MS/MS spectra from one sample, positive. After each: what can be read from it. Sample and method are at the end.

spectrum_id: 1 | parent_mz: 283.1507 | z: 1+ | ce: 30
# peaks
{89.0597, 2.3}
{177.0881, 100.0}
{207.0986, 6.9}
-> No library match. Ranked ion formulas (unconfirmed): C13H24NaO5+, score 0.08. Retention 177 s.

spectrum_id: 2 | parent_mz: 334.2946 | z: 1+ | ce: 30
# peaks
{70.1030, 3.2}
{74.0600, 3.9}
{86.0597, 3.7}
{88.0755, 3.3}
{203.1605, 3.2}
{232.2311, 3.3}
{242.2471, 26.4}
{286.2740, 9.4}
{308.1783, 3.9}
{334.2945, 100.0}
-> C18H40NO4+; most likely C18H39NO4 as [M+H]+. No structure assigned. Estimated probability 0.88. Retention 179 s.
Chance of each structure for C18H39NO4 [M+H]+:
  CCCCCCCCCCCC[N+]([O-])(CCO)CCOCCO (in silico), p=12%
  3-[2,3-dihydroxypropyl(dodecyl)amino]propane-1,2-diol, CCCCCCCCCCCCN(CC(O)CO)CC(O)CO, p=11%
  other, p=77%
Peak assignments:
  334.2945 = precursor
  286.2740 = C17H36NO2+
  242.2471 = C15H32NO+
  88.0755 = C4H10NO+
  86.0597 = C4H8NO+
  74.0600 = C3H8NO+

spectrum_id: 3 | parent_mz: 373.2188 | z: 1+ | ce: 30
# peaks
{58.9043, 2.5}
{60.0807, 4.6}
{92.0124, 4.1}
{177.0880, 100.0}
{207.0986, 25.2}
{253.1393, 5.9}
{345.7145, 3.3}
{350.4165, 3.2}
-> Best ion formula, uncertain: C15H29N6O5+. Estimated probability 0.59. Retention 181 s.
Chance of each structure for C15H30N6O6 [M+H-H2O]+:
  Hexa(methoxymethyl)melamine, COCN(COC)c1nc(N(COC)COC)nc(N(COC)COC)n1, p=26%
  other, p=74%
Peak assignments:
  253.1393 = C10H17N6O2+
  177.0880 = C7H9N6+
  60.0807 = C3H10N+

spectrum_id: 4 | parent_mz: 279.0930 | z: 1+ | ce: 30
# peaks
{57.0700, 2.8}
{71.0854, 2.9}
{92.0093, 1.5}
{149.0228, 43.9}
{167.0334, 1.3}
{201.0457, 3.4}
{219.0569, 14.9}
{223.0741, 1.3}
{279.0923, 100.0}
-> Best ion formula, uncertain: C18H16OP+. Retention 183 s.

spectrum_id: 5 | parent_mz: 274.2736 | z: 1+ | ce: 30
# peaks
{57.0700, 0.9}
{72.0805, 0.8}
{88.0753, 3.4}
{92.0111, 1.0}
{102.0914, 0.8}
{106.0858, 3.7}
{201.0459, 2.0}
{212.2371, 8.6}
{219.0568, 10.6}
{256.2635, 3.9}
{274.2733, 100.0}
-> C16H36NO2+; most likely C16H35NO2 as [M+H]+. No structure assigned. Estimated probability 0.79. Retention 181 s.
Chance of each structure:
  Lauryldiethanolamine, CCCCCCCCCCCCN(CCO)CCO as [M+H]+, p=36%
  Palmitic acid, CCCCCCCCCCCCCCCC(=O)O as [M+NH4]+, p=12%
  other, p=52%
Peak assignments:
  274.2733 = precursor
  256.2635 = C16H34NO+
  212.2371 = C14H30N+
  106.0858 = C4H12NO2+
  102.0914 = C5H12NO+
  88.0753 = C4H10NO+
  72.0805 = C4H10N+
  57.0700 = C4H9+

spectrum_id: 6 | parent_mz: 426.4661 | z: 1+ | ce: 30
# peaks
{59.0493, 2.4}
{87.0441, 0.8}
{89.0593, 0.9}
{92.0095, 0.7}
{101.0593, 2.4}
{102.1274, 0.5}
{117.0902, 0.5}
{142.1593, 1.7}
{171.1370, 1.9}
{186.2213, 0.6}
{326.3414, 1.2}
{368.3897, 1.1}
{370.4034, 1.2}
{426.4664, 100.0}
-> Best ion formula, uncertain: C28H60NO+. This scan alone may not settle the call. Retention 177 s.

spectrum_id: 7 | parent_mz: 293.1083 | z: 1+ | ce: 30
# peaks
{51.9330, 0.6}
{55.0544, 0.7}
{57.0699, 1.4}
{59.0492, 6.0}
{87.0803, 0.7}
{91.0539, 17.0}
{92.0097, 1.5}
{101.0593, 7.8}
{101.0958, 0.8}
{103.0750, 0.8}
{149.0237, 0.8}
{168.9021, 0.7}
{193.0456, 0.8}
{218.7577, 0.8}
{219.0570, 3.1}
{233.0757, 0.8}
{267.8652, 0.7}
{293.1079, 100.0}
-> [M+H]+ of C19H17OP, probably Benzyldiphenylphosphine oxide, O=P(Cc1ccccc1)(c1ccccc1)c1ccccc1. Retention 178 s.

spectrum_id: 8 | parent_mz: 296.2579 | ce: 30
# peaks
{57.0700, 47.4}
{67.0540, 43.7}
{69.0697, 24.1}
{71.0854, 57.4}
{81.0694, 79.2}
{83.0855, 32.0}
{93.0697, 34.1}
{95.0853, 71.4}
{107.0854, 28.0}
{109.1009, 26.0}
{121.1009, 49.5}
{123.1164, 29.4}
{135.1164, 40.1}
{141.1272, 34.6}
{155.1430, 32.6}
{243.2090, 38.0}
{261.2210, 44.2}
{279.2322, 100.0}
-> Composition C18H34NO2+; not identified further. Estimated probability 1.00. Retention 190 s.
Peak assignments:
  261.2210 = C18H29O+
  155.1430 = C10H19O+
  141.1272 = C9H17O+
  135.1164 = C10H15+
  123.1164 = C9H15+
  121.1009 = C9H13+
  109.1009 = C8H13+
  107.0854 = C8H11+
  95.0853 = C7H11+
  93.0697 = C7H9+
  83.0855 = C6H11+
  81.0694 = C6H9+
  71.0854 = C5H11+
  69.0697 = C5H9+
  67.0540 = C5H7+
  57.0700 = C4H9+

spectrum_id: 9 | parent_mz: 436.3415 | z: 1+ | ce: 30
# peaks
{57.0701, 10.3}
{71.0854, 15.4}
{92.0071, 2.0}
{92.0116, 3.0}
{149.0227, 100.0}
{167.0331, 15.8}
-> C26H46NO4+; most likely C26H42O4 as [M+NH4]+. No structure assigned. Class: Benzene and substituted derivatives. Estimated probability 0.92. Retention 181 s.
Chance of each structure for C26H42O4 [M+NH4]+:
  Dinonyl phthalate, CCCCCCCCCOC(=O)c1ccccc1C(=O)OCCCCCCCCC, p=11%
  Octyl decyl phthalate, CCCCCCCCCCOC(=O)c1ccccc1C(=O)OCCCCCCCC, p=5%
  1-O-heptyl 2-O-undecyl benzene-1,2-dicarboxylate, CCCCCCCCCCCOC(=O)c1ccccc1C(=O)OCCCCCCC, p=4%
  bis(2-ethylheptyl) benzene-1,2-dicarboxylate, CCCCCC(CC)COC(=O)c1ccccc1C(=O)OCC(CC)CCCCC, p=3%
  other, p=77%
Peak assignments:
  167.0331 = C8H7O4+
  149.0227 = C8H5O3+
  71.0854 = C5H11+
  57.0701 = C4H9+

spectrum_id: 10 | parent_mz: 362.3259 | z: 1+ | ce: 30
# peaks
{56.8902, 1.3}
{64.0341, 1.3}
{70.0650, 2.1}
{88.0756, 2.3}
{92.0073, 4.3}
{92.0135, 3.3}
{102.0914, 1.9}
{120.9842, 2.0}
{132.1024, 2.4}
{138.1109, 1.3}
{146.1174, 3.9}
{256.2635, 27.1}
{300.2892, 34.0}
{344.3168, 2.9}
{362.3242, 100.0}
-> [M+H]+ of C20H43NO4; a weak lead is CCCCCCCCCCCCN(CCOCCO)CCOCCO or something close to it. Class: Organonitrogen compounds. Estimated probability 0.53. Retention 178 s.
Chance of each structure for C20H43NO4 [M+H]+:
  CCCCCCCCCCCCN(CCOCCO)CCOCCO, p=53%
  other, p=47%
Peak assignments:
  362.3242 = precursor
  300.2892 = C18H38NO2+
  256.2635 = C16H34NO+
  146.1174 = C7H16NO2+
  132.1024 = C6H14NO2+
  102.0914 = C5H12NO+
  88.0756 = C4H10NO+
  70.0650 = C4H8N+

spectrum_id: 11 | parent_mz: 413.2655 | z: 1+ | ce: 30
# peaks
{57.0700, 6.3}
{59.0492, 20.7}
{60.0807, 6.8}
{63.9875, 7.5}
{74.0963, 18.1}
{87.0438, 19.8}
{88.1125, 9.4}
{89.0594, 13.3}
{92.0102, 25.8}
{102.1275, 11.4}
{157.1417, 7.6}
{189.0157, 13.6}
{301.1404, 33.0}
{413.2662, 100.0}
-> [M+Na]+ of C24H38O4; a weak lead is Diisooctyl phthalate, CC(C)CCCCCOC(=O)c1ccccc1C(=O)OCCCCCC(C)C or something close to it. This scan alone may not settle the call. Estimated probability 0.65. Retention 177 s.
Chance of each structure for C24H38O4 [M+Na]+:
  Dioctyl Phthalate, CCCCCCCCOC(=O)c1ccccc1C(=O)OCCCCCCCC, p=30%
  Diisooctyl phthalate, CC(C)CCCCCOC(=O)c1ccccc1C(=O)OCCCCCC(C)C, p=14%
  CCCCCCC(C)OC(=O)c1ccccc1C(=O)OC(C)CCCCCC, p=4%
  other, p=52%
Peak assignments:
  413.2662 = precursor
  301.1404 = C16H22NaO4+
  189.0157 = C8H6NaO4+
  87.0438 = C4H7O2+
  59.0492 = C3H7O+
  57.0700 = C4H9+

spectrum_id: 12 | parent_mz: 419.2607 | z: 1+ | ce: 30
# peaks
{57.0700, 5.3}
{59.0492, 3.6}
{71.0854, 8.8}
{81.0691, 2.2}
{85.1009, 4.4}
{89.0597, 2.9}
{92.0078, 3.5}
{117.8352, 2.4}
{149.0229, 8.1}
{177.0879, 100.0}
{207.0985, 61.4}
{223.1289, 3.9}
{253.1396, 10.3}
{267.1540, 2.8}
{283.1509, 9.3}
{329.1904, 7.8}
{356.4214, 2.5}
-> [M+H]+ of C17H34N6O6; a weak lead is COCCN(COC)c1nc(N(CCOC)COC)nc(N(COC)COC)n1 or something close to it. Estimated probability 0.51. Retention 179 s.
Chance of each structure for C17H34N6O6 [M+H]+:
  COCCN(COC)c1nc(N(CCOC)COC)nc(N(COC)COC)n1, p=41%
  other, p=59%
Peak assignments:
  253.1396 = C9H21N2O6+
  207.0985 = C8H11N6O+
  177.0879 = C7H9N6+
  149.0229 = C8H5O3+
  85.1009 = C6H13+
  71.0854 = C5H11+
  57.0700 = C4H9+

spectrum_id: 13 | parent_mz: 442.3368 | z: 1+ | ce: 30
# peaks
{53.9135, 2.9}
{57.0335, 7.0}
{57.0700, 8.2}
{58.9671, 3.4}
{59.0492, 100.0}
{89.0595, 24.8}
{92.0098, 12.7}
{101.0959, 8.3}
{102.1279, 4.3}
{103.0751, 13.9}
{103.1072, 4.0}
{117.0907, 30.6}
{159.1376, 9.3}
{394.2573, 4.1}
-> [M+NH4]+ of C21H44O8, probably PPG (7), CC(O)COC(C)COC(C)COC(C)COC(C)COC(C)COC(C)CO. Estimated probability 0.78. Retention 180 s.
Chance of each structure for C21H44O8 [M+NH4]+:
  PPG (7), CC(O)COC(C)COC(C)COC(C)COC(C)COC(C)COC(C)CO, p=78%
  other, p=22%
Peak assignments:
  159.1376 = C9H19O2+
  117.0907 = C6H13O2+
  103.0751 = C5H11O2+ (piece *C(C)OCC(C)O)
  101.0959 = C6H13O+
  89.0595 = C4H9O2+ (piece *COC(C)CO)
  59.0492 = C3H7O+
  57.0700 = C4H9+
  57.0335 = C3H5O+

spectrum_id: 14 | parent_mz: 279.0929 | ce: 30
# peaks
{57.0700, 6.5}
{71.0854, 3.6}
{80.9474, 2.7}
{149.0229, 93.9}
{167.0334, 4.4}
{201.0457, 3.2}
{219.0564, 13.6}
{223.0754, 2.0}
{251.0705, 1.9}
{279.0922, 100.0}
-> Best ion formula, uncertain: C18H16OP+. The call may need more than this one scan. Much of the strong signal is not assigned to this ion. The spectrum may be mixed. Retention 192 s.

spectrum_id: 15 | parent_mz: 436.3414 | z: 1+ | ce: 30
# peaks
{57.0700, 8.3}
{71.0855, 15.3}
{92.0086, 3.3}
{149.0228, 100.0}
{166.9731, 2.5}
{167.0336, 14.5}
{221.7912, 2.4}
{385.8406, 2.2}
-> C26H46NO4+; most likely C26H42O4 as [M+NH4]+. No structure assigned. Estimated probability 0.92. Retention 188 s.
Chance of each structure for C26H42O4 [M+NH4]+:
  Dinonyl phthalate, CCCCCCCCCOC(=O)c1ccccc1C(=O)OCCCCCCCCC, p=11%
  Octyl decyl phthalate, CCCCCCCCCCOC(=O)c1ccccc1C(=O)OCCCCCCCC, p=5%
  1-O-heptyl 2-O-undecyl benzene-1,2-dicarboxylate, CCCCCCCCCCCOC(=O)c1ccccc1C(=O)OCCCCCCC, p=4%
  bis(2-ethylheptyl) benzene-1,2-dicarboxylate, CCCCCC(CC)COC(=O)c1ccccc1C(=O)OCC(CC)CCCCC, p=3%
  other, p=77%
Peak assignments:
  167.0336 = C8H7O4+
  149.0228 = C8H5O3+
  71.0855 = C5H11+
  57.0700 = C4H9+

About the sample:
Organism or sample type: Mus musculus
Mass spectrometer: Thermo Q Exactive Orbitrap
Preparation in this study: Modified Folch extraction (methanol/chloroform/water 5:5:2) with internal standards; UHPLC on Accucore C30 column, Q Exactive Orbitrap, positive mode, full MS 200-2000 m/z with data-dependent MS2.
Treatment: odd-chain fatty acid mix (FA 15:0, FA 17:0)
Time: 96 h
Strain: 3T3-L1
Dose: 100 uM
Genotype: wild type
Material: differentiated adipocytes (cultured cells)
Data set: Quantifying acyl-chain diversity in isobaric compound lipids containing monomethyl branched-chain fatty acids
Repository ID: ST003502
